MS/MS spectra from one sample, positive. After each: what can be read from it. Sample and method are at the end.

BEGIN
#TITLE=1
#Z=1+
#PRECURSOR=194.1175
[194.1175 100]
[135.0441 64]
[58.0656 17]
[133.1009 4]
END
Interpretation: Tentatively (4-carboxyphenyl)methyl-trimethylazanium, C[N+](C)(C)Cc1ccc(C(=O)O)cc1 (C11H16NO2, [M]+). Eluted at 2.6 min.
Annotated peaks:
- 58.0656: C3H8N+ loss of C8H8O2
- 133.1009: C10H13+ loss of CH3NO2
- 135.0441: C8H7O2+ loss of C3H9N
- 194.1175: C11H16NO2+ precursor
Ranked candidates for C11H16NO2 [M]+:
- (4-carboxyphenyl)methyl-trimethylazanium, C[N+](C)(C)Cc1ccc(C(=O)O)cc1, p=0.58
- (3-carboxyphenyl)methyl-trimethylazanium, C[N+](C)(C)Cc1cccc(C(=O)O)c1, p=0.06
- other, p=0.36

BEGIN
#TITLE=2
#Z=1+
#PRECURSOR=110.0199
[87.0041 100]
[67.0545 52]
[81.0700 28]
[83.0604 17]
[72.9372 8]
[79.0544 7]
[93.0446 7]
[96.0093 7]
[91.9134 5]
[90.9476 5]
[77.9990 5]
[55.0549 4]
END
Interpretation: Probably not a sample metabolite as such: magnesium adduct ion, MgC2H4N3O+. A better scan would help confirm this. Eluted at 3.4 min.

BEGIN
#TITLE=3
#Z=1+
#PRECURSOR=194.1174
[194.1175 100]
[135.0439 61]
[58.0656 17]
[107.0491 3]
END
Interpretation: Tentatively (4-carboxyphenyl)methyl-trimethylazanium, C[N+](C)(C)Cc1ccc(C(=O)O)cc1 (C11H16NO2, [M]+). Eluted at 3.6 min.
Annotated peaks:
- 58.0656: C3H8N+ loss of C8H8O2
- 107.0491: C7H7O+ loss of C4H9NO
- 135.0439: C8H7O2+ loss of C3H9N
- 194.1175: C11H16NO2+ precursor
Ranked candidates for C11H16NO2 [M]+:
- (4-carboxyphenyl)methyl-trimethylazanium, C[N+](C)(C)Cc1ccc(C(=O)O)cc1, p=0.58
- (3-carboxyphenyl)methyl-trimethylazanium, C[N+](C)(C)Cc1cccc(C(=O)O)c1, p=0.06
- other, p=0.36

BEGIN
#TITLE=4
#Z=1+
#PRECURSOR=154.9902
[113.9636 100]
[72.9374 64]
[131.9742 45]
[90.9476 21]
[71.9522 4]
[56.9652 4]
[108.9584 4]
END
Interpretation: Likely inorganic or metal-containing ion. Eluted at 3.3 min.

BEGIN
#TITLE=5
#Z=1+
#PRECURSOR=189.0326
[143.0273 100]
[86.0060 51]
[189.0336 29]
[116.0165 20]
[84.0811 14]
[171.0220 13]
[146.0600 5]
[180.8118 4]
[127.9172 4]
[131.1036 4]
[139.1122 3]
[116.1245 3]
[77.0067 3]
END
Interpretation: Ion formula probably C6H9N2O3S+. Eluted at 2.7 min.
Annotated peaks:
- 86.0060: C3H4NS+ loss of C3H5NO3
- 116.0165: C4H6NOS+ loss of C2H3NO2
- 143.0273: C5H7N2OS+ loss of CH2O2
- 171.0220: C6H7N2O2S+ loss of H2O
- 189.0336: C6H9N2O3S+ precursor
Ranked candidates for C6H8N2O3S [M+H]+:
- O=C(O)CNC(=O)C1CSC=N1 (in silico), p=0.15
- 2-[[2-(cyanomethylsulfanyl)acetyl]amino]acetic acid, N#CCSCC(=O)NCC(=O)O, p=0.06
- other, p=0.79

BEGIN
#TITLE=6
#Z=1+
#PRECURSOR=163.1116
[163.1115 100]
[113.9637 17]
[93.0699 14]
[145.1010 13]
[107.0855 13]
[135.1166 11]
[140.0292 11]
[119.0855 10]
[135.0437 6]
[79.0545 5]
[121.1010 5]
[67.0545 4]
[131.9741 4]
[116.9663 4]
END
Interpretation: The ion is C11H15O+. Eluted at 3.3 min.
Annotated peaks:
- 67.0545: C5H7+ loss of C6H8O
- 79.0545: C6H7+ loss of C5H8O
- 93.0699: C7H9+ loss of C4H6O
- 107.0855: C8H11+ loss of C3H4O
- 119.0855: C9H11+ loss of C2H4O
- 121.1010: C9H13+ loss of C2H2O
- 135.1166: C10H15+ loss of CO
- 145.1010: C11H13+ loss of H2O
- 163.1115: C11H15O+ precursor

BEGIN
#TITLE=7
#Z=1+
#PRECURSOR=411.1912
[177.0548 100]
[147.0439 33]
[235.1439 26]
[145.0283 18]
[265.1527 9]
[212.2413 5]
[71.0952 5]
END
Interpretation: Likely COc1cc(C=CC(=O)NCCCCNC(=O)C=Cc2ccc(O)cc2)ccc1O (C23H26N2O5, [M+H]+). Class: Cinnamic acids and derivatives. Eluted at 3.7 min.
Annotated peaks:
- 145.0283: C9H5O2+
- 147.0439: C9H7O2+ coumaroyl acylium
- 177.0548: C10H9O3+ feruloyl acylium
- 235.1439: C13H19N2O2+ loss of C10H8O3
Ranked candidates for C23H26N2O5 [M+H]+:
- COc1cc(C=CC(=O)NCCCCNC(=O)C=Cc2ccc(O)cc2)ccc1O, p=0.72
- Coumaroyl feruloylputrescine, COc1cc(C=CC(=O)N(CCCCN)C(=O)C=Cc2ccc(O)cc2)ccc1O, p=0.04
- other, p=0.24

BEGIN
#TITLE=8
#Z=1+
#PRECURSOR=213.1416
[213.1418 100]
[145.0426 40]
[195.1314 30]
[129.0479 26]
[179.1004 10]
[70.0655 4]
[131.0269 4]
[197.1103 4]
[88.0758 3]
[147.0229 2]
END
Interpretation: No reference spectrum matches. No formula scored well. Neutral losses: H2O to 195.1314. By mass alone: 70.0655 C4H8N+. Eluted at 3.6 min.

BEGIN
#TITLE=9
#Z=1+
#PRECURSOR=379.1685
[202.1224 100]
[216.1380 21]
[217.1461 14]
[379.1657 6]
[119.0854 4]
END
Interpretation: Ion formula probably C19H27N2O4S+. A better scan would help confirm this. Eluted at 3.8 min.
Annotated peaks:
- 202.1224: C13H16NO+ loss of C6H11NO3S
- 216.1380: C14H18NO+ loss of C5H9NO3S
- 217.1461: C14H19NO+•
- 379.1657: C19H27N2O4S+ precursor
Ranked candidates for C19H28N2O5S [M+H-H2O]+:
- CC(C)(CO)C(O)C(=O)NCCC(=O)NCCSC(=O)Cc1ccccc1 (in silico), p=0.11
- other, p=0.89

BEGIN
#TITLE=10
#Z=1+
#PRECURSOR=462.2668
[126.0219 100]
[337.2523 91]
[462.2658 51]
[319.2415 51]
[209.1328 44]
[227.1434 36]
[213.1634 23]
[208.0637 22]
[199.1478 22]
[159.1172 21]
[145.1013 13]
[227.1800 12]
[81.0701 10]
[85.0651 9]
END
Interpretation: Ion formula probably C26H40NO4S+. Eluted at 3.6 min.
Annotated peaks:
- 81.0701: C6H9+
- 85.0651: C5H9O+
- 126.0219: C2H8NO3S+
- 145.1013: C11H13+
- 159.1172: C12H15+
- 199.1478: C15H19+
- 208.0637: C7H14NO4S+
- 209.1328: C16H17+
- 213.1634: C16H21+
- 227.1434: C16H19O+
- 227.1800: C17H23+
- 319.2415: C24H31+ loss of C2H9NO4S
- 337.2523: C24H33O+ loss of C2H7NO3S
- 462.2658: C26H40NO4S+ precursor

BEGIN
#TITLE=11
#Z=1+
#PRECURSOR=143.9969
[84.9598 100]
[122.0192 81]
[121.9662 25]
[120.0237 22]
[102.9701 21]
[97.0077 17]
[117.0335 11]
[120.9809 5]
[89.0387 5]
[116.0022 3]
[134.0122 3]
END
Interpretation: Likely inorganic or metal-containing ion. A better scan would help confirm this. Eluted at 2.9 min.

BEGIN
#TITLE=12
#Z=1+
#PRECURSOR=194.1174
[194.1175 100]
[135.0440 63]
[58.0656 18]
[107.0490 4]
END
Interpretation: Tentatively (4-carboxyphenyl)methyl-trimethylazanium, C[N+](C)(C)Cc1ccc(C(=O)O)cc1 (C11H16NO2, [M]+). Eluted at 3.1 min.
Annotated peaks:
- 58.0656: C3H8N+ loss of C8H8O2
- 107.0490: C7H7O+ loss of C4H9NO
- 135.0440: C8H7O2+ loss of C3H9N
- 194.1175: C11H16NO2+ precursor
Ranked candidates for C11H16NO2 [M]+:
- (4-carboxyphenyl)methyl-trimethylazanium, C[N+](C)(C)Cc1ccc(C(=O)O)cc1, p=0.58
- (3-carboxyphenyl)methyl-trimethylazanium, C[N+](C)(C)Cc1cccc(C(=O)O)c1, p=0.06
- other, p=0.36

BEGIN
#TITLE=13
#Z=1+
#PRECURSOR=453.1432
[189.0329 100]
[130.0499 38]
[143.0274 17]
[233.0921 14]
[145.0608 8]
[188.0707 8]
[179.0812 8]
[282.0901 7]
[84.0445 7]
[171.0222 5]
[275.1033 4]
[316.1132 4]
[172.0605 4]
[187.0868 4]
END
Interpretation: Ion C19H25N4O7S+, likely [M+H]+ of C19H24N4O7S; structure open. Eluted at 2.6 min.
Annotated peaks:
- 84.0445: C4H6NO+
- 130.0499: C5H8NO3+
- 143.0274: C5H7N2OS+
- 145.0608: C5H9N2O3+
- 172.0605: C7H10NO4+
- 179.0812: C9H11N2O2+
- 188.0707: C11H10NO2+
- 233.0921: C12H13N2O3+
- 282.0901: C12H16N3O3S+ loss of C7H9NO4
- 316.1132: C12H18N3O7+ loss of C7H7NS
Ranked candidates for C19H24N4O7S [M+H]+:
- CC(=O)NC(CCC(=O)NC(CSC=Nc1ccccc1)C(=O)NCC(=O)O)C(=O)O (in silico), p=0.18
- other, p=0.82

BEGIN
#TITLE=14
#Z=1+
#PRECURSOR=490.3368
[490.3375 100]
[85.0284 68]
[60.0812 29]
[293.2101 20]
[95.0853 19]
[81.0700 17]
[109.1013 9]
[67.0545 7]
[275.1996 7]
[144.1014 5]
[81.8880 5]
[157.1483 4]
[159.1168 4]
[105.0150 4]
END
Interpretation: A weak lead: CAR 18:1;O4, C25H47NO8, [M+H]+. Eluted at 3.8 min.
Annotated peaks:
- 60.0812: C3H10N+
- 67.0545: C5H7+
- 81.0700: C6H9+
- 85.0284: C4H5O2+
- 95.0853: C7H11+
- 109.1013: C8H13+
- 144.1014: C7H14NO2+
- 159.1168: C12H15+
- 490.3375: C25H48NO8+ precursor

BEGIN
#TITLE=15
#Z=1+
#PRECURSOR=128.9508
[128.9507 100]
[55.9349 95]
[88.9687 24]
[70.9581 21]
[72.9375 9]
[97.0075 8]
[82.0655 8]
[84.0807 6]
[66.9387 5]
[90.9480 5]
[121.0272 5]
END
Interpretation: Likely inorganic or metal-containing ion. Eluted at 2.9 min.

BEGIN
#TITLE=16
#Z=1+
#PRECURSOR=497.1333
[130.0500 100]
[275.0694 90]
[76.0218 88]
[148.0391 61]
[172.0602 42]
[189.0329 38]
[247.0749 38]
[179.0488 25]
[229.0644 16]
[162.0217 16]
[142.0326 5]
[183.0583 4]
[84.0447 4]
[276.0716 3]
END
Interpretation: Ion C20H25N4O9S+, likely [M+H]+ of C20H24N4O9S; structure open. Class: Carboxylic acids and derivatives. Eluted at 2.7 min.
Annotated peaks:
- 76.0218: C2H6NS+
- 130.0500: C5H8NO3+
- 142.0326: C6H8NOS+
- 148.0391: C8H6NO2+
- 162.0217: C5H8NO3S+
- 172.0602: C7H10NO4+

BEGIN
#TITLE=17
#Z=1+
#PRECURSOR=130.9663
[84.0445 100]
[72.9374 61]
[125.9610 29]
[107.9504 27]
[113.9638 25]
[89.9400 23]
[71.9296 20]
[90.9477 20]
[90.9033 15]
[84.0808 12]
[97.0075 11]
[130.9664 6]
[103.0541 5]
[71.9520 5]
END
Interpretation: Probably not a sample metabolite as such: iron adduct ion, FeC2H5NO2+. Eluted at 2.6 min.

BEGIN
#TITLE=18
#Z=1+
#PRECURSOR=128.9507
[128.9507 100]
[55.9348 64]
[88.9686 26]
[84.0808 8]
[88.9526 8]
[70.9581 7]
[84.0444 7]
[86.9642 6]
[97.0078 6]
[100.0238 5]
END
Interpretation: Likely inorganic or metal-containing ion. Eluted at 3.5 min.

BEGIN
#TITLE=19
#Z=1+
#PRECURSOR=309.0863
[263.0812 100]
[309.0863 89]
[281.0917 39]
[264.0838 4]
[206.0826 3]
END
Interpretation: Likely Flazin, O=C(O)c1cc2c([nH]c3ccccc32)c(-c2ccc(CO)o2)n1 (C17H12N2O4, [M+H]+). Eluted at 3.8 min.
Annotated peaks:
- 263.0812: C16H11N2O2+ loss of CH2O2
- 281.0917: C16H13N2O3+ loss of CO
- 309.0863: C17H13N2O4+ precursor
Ranked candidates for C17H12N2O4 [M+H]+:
- Flazin, O=C(O)c1cc2c([nH]c3ccccc32)c(-c2ccc(CO)o2)n1, p=0.75
- other, p=0.25

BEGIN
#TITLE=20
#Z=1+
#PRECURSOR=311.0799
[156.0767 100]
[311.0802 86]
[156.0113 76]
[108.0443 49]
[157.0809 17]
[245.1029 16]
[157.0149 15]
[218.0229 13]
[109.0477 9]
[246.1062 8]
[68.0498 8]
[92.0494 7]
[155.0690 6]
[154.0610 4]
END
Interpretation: Likely Sulfadimethoxine, COc1cc(NS(=O)(=O)c2ccc(N)cc2)nc(OC)n1 (C12H14N4O4S, [M+H]+). Class: Benzene and substituted derivatives. Eluted at 3.6 min.
Annotated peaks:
- 68.0498: C4H6N+
- 92.0494: C6H6N+
- 108.0443: C6H6NO+
- 154.0610: C6H8N3O2+ loss of C6H7NO2S
- 156.0113: C6H6NO2S+ loss of C6H9N3O2
- 156.0767: C6H10N3O2+ loss of C6H5NO2S
- 218.0229: C6H8N3O4S+ loss of C6H7N
- 245.1029: C12H13N4O2+ loss of H2O2S
- 311.0802: C12H15N4O4S+ precursor
Ranked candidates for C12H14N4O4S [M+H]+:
- Sulfadimethoxine, COc1cc(NS(=O)(=O)c2ccc(N)cc2)nc(OC)n1, p=0.79
- sulphamoprine, COc1cc(OC)nc(NS(=O)(=O)c2ccc(N)cc2)n1, p=0.09
- Sulfadoxine, COc1ncnc(NS(=O)(=O)c2ccc(N)cc2)c1OC, p=0.05
- other, p=0.07

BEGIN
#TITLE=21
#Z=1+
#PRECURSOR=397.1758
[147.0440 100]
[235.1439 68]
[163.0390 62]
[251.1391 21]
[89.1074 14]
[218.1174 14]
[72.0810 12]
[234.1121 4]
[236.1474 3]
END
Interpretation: Likely O=C(C=Cc1ccc(O)cc1)NCCCCNC(=O)C=Cc1ccc(O)c(O)c1 (C22H24N2O5, [M+H]+). Class: Cinnamic acids and derivatives. Eluted at 3.4 min.
Annotated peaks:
- 72.0810: C4H10N+
- 89.1074: C4H13N2+
- 147.0440: C9H7O2+ coumaroyl acylium
- 163.0390: C9H7O3+ caffeoyl acylium
- 218.1174: C13H16NO2+ loss of C9H9NO3
- 235.1439: C13H19N2O2+ loss of C9H6O3
- 251.1391: C13H19N2O3+ loss of C9H6O2
Ranked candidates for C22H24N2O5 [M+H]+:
- O=C(C=Cc1ccc(O)cc1)NCCCCNC(=O)C=Cc1ccc(O)c(O)c1, p=0.75
- other, p=0.25

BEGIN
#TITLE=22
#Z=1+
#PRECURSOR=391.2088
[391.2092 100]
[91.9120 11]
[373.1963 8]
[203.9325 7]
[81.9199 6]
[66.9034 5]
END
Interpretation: Ion formula probably C20H32NaO6+. Eluted at 3.2 min.

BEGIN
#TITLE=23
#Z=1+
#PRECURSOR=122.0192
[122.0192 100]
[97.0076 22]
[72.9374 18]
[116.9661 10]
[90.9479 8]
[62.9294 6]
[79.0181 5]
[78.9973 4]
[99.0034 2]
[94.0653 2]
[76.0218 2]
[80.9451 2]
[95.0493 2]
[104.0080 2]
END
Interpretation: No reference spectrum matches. No formula scored well. Eluted at 2.7 min.

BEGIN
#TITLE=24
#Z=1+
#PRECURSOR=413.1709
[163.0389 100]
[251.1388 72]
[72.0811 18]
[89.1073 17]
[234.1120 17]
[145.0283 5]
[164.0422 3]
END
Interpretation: Tentatively Dicaffeoylputrescine, O=C(C=Cc1ccc(O)c(O)c1)NCCCCNC(=O)C=Cc1ccc(O)c(O)c1 (C22H24N2O6, [M+H]+). Eluted at 3.2 min.
Annotated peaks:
- 72.0811: C4H10N+
- 89.1073: C4H13N2+
- 145.0283: C9H5O2+
- 163.0389: C9H7O3+
- 234.1120: C13H16NO3+ loss of C9H9NO3
- 251.1388: C13H19N2O3+ loss of C9H6O3
Ranked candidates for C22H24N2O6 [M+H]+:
- Dicaffeoylputrescine, O=C(C=Cc1ccc(O)c(O)c1)NCCCCNC(=O)C=Cc1ccc(O)c(O)c1, p=0.65
- other, p=0.35

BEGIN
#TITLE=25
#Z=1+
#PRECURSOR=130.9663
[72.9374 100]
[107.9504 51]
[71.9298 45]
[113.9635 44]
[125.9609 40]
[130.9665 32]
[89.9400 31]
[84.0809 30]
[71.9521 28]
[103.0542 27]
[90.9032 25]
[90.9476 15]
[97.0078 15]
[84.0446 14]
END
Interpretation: Likely inorganic or metal-containing ion. Eluted at 3.5 min.

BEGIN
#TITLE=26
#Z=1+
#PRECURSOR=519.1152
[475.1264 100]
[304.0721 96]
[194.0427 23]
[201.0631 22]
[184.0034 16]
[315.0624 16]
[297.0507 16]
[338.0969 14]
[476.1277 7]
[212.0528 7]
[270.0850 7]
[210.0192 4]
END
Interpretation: Ion C20H24N4NaO9S+, likely [M+Na]+ of C20H24N4O9S; structure open. Class: Carboxylic acids and derivatives. Another ion of the same compound would help confirm this. Eluted at 2.7 min.
Annotated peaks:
- 194.0427: C7H9NNaO4+
- 201.0631: C9H10N2NaO2+
- 270.0850: C12H13N3NaO3+
- 475.1264: C19H24N4NaO7S+ loss of CO2

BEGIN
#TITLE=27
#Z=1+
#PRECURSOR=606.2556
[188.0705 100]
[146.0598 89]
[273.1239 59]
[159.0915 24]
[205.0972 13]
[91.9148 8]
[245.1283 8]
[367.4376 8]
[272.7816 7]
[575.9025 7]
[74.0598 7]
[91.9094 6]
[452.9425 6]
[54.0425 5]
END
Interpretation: Ion formula probably C31H36N5O8+. Another ion of the same compound would help confirm this. Eluted at 3.1 min.
Annotated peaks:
- 74.0598: C3H8NO+
- 146.0598: C9H8NO+
- 159.0915: C10H11N2+
- 188.0705: C11H10NO2+
- 205.0972: C11H13N2O2+
- 245.1283: C14H17N2O2+
- 273.1239: C15H17N2O3+

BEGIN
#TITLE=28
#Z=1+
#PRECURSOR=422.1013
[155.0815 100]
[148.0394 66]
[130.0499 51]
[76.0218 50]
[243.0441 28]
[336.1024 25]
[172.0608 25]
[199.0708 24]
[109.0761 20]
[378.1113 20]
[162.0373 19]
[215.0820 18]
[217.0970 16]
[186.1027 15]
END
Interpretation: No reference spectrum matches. Candidate ion formulas, none certain: C18H20N3O7S+, score 0.77. The first would be C18H19N3O7S as [M+H]+. Under C18H20N3O7S+: fragment formulas: 378.1113 C17H20N3O5S+, 217.0970 C12H13N2O2+, 215.0820 C12H11N2O2+, 199.0708 C8H11N2O4+, 186.1027 C11H12N3+, 172.0608 C7H10NO4+, 162.0373 C9H8NS+, 155.0815 C7H11N2O2+, 148.0394 C8H6NO2+, 130.0499 C5H8NO3+, 109.0761 C6H9N2+, 76.0218 C2H6NS+. Neutral losses: CO2 to 378.1113, C3H2O3 to 336.1024. Eluted at 2.7 min.

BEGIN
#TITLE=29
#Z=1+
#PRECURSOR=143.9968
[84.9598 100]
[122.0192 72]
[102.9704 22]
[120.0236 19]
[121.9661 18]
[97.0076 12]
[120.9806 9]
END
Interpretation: Likely inorganic or metal-containing ion. A better scan would help confirm this. Eluted at 3.5 min.

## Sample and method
Species: Mus musculus
Acquired on: Q Exactive
Study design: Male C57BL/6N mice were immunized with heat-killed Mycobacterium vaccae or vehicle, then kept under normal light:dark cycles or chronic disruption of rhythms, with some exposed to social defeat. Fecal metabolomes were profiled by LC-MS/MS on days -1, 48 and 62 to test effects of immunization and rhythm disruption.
Treatment: vehicle (borate-buffered saline)
Material: feces
Social defeat: SD
Latitude and longitude as deposited: 40.10 N, 107.25 W
Time: day -1
Method: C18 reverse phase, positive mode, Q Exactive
Setting: normal light:dark cycle
Strain: C57BL/6N
Data set: ONR Primary - Stool
Tags: GNPS, stool, sleep, metabolomics
